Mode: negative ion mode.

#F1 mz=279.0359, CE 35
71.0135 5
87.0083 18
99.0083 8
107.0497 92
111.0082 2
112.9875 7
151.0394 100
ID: Candidate ion formulas, none certain: C9H11O10- (score 0.97, explains 96%). The first would be C9H12O10 as [M-H]-. Assuming C9H11O10-: main product ions: 112.9875 C4HO4-, 99.0083 C4H3O3-, 87.0083 C3H3O3-, 71.0135 C3H3O2-. The spectrum may be mixed. It comes off at 4.5 min.

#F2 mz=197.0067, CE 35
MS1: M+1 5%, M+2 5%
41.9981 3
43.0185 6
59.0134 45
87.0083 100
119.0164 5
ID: Ion C6H6NaO6-, likely [M-H+HCOONa]- of C5H6O4; structure open. Another ion of the same compound would help confirm this. It comes off at 4.5 min.
Peaks:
- 43.0185 = C2H3O-
- 59.0134 = C2H3O2-
- 87.0083 = C3H3O3-

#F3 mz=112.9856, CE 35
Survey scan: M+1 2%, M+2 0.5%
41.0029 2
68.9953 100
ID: Tentatively Trifluoroacetic acid, O=C(O)C(F)(F)F or a related isomer (C2HF3O2, [M-H]-). Class: Carboxylic acids and derivatives. It comes off at 4.5 min.
Peaks:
- 68.9953 = CF3-
Possible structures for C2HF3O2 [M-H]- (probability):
- Trifluoroacetic acid, O=C(O)C(F)(F)F 49%
- other 51%

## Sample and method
Organism: Homo sapiens
MS platform: Thermo Orbitrap Fusion Lumos Tribrid
Preparation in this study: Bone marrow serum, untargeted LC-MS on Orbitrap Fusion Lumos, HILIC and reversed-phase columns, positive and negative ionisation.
Sample metadata: time: day 28 after CAR T infusion; clinical group: leukemia, long-term responder to CD19 CAR T therapy; treatment: CD19 CAR T cell therapy; method: HILIC negative; material: bone marrow serum
Project: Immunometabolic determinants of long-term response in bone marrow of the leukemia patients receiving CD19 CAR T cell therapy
